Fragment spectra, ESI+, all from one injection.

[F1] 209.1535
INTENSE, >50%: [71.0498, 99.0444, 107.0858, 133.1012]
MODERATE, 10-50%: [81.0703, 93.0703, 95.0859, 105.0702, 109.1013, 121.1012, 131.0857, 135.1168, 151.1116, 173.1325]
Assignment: Likely formula C13H20O2 ([M+H]+, ion C13H21O2+). Observed at 3.9 min.
Peaks:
- m/z 71.0498 C4H7O+ loss of C9H14O
- m/z 81.0703 C6H9+ loss of C7H12O2
- m/z 93.0703 C7H9+ loss of C6H12O2
- m/z 95.0859 C7H11+ loss of C6H10O2
- m/z 99.0444 C5H7O2+ loss of C8H14
- m/z 105.0702 C8H9+ loss of C5H12O2
- m/z 107.0858 C8H11+ loss of C5H10O2
- m/z 109.1013 C8H13+ loss of C5H8O2
- m/z 151.1116 C10H15O+ loss of C3H6O
Possible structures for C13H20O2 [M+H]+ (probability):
- CC(=O)C=CC12OC1(C)CCCC2(C)C, p=11%
- 3,5,5-trimethyl-4-(3-oxobutyl)cyclohex-2-en-1-one, CC(=O)CCC1C(C)=CC(=O)CC1(C)C, p=9%
- other, p=80%

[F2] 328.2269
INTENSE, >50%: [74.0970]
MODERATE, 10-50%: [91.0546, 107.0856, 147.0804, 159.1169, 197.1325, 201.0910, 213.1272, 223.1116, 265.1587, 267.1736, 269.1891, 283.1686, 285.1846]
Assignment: Tentative composition C21H30NO2+. Observed at 4.0 min.
Peaks:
- m/z 74.0970 C4H12N+
- m/z 91.0546 C7H7+
- m/z 107.0856 C8H11+
- m/z 147.0804 C10H11O+ loss of C11H19NO
- m/z 197.1325 C15H17+ loss of C6H13NO2
- m/z 201.0910 C13H13O2+ loss of C8H17N
- m/z 213.1272 C15H17O+ loss of C6H13NO
- m/z 265.1587 C19H21O+ loss of C2H9NO
- m/z 285.1846 C19H25O2+ loss of C2H5N

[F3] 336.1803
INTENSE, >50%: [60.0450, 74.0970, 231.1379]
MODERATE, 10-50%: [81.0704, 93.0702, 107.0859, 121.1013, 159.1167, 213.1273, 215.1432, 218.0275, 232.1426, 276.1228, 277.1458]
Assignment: Tentative composition C18H26NO5+. Observed at 4.0 min.
Peaks:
- m/z 60.0450 C2H6NO+
- m/z 74.0970 C4H12N+
- m/z 81.0704 C6H9+
- m/z 93.0702 C7H9+
- m/z 107.0859 C8H11+
- m/z 213.1273 C15H17O+ loss of C3H9NO4
- m/z 215.1432 C15H19O+ loss of C3H7NO4
- m/z 231.1379 C15H19O2+ loss of C3H7NO3
- m/z 276.1228 C15H18NO4+ loss of C3H8O

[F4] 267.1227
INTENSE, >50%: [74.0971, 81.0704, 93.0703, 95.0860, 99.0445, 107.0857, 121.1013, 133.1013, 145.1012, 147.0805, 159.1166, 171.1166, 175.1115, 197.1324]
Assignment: Likely formula C14H18O5 ([M+H]+, ion C14H19O5+). Observed at 4.1 min.
Peaks:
- m/z 81.0704 C6H9+ loss of C8H10O5
- m/z 93.0703 C7H9+ loss of C7H10O5
- m/z 95.0860 C7H11+ loss of C7H8O5
- m/z 99.0445 C5H7O2+ loss of C9H12O3
- m/z 107.0857 C8H11+ loss of C6H8O5
- m/z 147.0805 C10H11O+ loss of C4H8O4
- m/z 171.1166 C13H15+ loss of CH4O5
- m/z 175.1115 C12H15O+ loss of C2H4O4

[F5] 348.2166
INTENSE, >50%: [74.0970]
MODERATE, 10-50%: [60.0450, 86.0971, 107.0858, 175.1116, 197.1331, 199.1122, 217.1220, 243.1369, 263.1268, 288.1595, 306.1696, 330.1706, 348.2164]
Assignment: Tentative composition C20H30NO4+. Observed at 3.7 min.
Peaks:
- m/z 60.0450 C2H6NO+
- m/z 74.0970 C4H12N+
- m/z 86.0971 C5H12N+
- m/z 107.0858 C8H11+
- m/z 175.1116 C12H15O+ loss of C8H15NO3
- m/z 197.1331 C15H17+ loss of C5H13NO4
- m/z 199.1122 C14H15O+ loss of C6H15NO3
- m/z 217.1220 C14H17O2+ loss of C6H13NO2
- m/z 288.1595 C17H22NO3+ loss of C3H8O
- m/z 306.1696 C17H24NO4+ loss of C3H6
- m/z 348.2164 precursor

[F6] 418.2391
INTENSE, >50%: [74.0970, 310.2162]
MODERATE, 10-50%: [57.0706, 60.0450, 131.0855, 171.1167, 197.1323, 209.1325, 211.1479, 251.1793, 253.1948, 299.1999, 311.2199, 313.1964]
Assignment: Small ions: 171.1167 C13H15+, 74.0970 C4H12N+. Formula: undetermined. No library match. Observed at 4.1 min.

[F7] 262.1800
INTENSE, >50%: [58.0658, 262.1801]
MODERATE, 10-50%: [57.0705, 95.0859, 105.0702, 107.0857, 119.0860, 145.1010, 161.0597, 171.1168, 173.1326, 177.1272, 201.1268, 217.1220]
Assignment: Tentative composition C16H24NO2+. Observed at 3.7 min.
Peaks:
- m/z 57.0705 C4H9+
- m/z 95.0859 C7H11+ loss of C9H13NO2
- m/z 105.0702 C8H9+ loss of C8H15NO2
- m/z 107.0857 C8H11+ loss of C8H13NO2
- m/z 119.0860 C9H11+ loss of C7H13NO2
- m/z 161.0597 C10H9O2+ loss of C6H15N
- m/z 171.1168 C13H15+ loss of C3H9NO2
- m/z 177.1272 C12H17O+ loss of C4H7NO
- m/z 201.1268 C14H17O+ loss of C2H7NO
- m/z 217.1220 C14H17O2+ loss of C2H7N
- m/z 262.1801 precursor

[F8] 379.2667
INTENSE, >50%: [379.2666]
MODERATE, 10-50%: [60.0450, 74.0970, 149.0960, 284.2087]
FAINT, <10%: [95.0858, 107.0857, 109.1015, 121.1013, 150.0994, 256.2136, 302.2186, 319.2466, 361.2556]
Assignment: Tentative composition C22H36NO4+. The selected precursor is its M+1 isotope peak. Observed at 3.9 min.

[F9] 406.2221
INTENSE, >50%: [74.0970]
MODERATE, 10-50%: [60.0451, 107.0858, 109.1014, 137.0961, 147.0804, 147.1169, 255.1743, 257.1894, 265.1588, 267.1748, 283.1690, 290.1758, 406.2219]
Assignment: Tentative composition C22H32NO6+. Observed at 3.8 min.
Peaks:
- m/z 60.0451 C2H6NO+
- m/z 74.0970 C4H12N+
- m/z 107.0858 C8H11+
- m/z 109.1014 C8H13+
- m/z 137.0961 C9H13O+
- m/z 147.0804 C10H11O+
- m/z 255.1743 C18H23O+ loss of C4H9NO5
- m/z 265.1588 C19H21O+ loss of C3H11NO5
- m/z 267.1748 C19H23O+ loss of C3H9NO5
- m/z 283.1690 C19H23O2+ loss of C3H9NO4
- m/z 290.1758 C17H24NO3+ loss of C5H8O3
- m/z 406.2219 precursor

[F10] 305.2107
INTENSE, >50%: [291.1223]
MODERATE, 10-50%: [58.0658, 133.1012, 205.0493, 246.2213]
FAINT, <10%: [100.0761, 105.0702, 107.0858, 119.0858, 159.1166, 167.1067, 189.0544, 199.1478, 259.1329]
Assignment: Tentative composition C19H29O3+. Much of the strong signal is not assigned to this ion. Observed at 4.1 min.

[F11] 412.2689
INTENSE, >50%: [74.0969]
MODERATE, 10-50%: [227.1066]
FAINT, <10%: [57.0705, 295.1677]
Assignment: Tentative composition C22H38NO6+. Observed at 4.0 min.
Peaks:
- m/z 57.0705 C4H9+
- m/z 74.0969 C4H12N+

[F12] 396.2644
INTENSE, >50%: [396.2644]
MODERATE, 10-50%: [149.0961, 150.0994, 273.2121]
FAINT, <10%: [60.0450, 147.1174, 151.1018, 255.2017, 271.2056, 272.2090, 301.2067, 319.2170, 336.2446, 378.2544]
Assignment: Losses from the precursor: H2O to 378.2544, C2H4O2 to 336.2446. Formula: undetermined. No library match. Observed at 3.8 min.

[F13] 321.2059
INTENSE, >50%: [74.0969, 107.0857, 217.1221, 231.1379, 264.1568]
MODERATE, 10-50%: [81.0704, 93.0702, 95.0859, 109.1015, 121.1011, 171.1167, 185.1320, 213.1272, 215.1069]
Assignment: Likely formula C19H28O4 ([M+H]+, ion C19H29O4+). Observed at 4.0 min.
Peaks:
- m/z 81.0704 C6H9+
- m/z 93.0702 C7H9+
- m/z 95.0859 C7H11+
- m/z 107.0857 C8H11+
- m/z 109.1015 C8H13+
- m/z 171.1167 C13H15+ loss of C6H14O4
- m/z 185.1320 C14H17+ loss of C5H12O4
- m/z 217.1221 C14H17O2+ loss of C5H12O2
- m/z 231.1379 C15H19O2+ loss of C4H10O2

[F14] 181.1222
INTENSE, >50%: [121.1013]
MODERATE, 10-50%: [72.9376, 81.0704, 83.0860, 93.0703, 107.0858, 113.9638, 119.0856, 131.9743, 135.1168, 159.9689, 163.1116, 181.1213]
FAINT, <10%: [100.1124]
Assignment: Likely formula C11H16O2 ([M+H]+, ion C11H17O2+). Observed at 3.8 min.
Peaks:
- m/z 81.0704 C6H9+ loss of C5H8O2
- m/z 83.0860 C6H11+ loss of C5H6O2
- m/z 93.0703 C7H9+ loss of C4H8O2
- m/z 107.0858 C8H11+ loss of C3H6O2
- m/z 119.0856 C9H11+ loss of C2H6O2
- m/z 163.1116 C11H15O+ loss of H2O
- m/z 181.1213 precursor

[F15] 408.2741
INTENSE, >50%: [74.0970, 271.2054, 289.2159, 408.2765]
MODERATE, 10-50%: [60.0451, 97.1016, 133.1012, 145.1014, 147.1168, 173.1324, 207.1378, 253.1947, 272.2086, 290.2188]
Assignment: Tentative composition C23H38NO5+. Observed at 4.0 min.
Peaks:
- m/z 60.0451 C2H6NO+
- m/z 74.0970 C4H12N+
- m/z 97.1016 C7H13+
- m/z 207.1378 C13H19O2+
- m/z 271.2054 C19H27O+ loss of C4H11NO4
- m/z 289.2159 C19H29O2+ loss of C4H9NO3
- m/z 408.2765 precursor

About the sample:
Source given for the study: environmental samples
MS platform: Q Exactive HF
Preparation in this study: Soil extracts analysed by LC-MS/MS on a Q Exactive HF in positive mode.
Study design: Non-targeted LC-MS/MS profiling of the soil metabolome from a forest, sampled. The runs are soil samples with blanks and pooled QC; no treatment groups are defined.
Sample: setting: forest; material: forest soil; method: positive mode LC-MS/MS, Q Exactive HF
Study: Tuebingen Forest Soil Meta-Metabolome
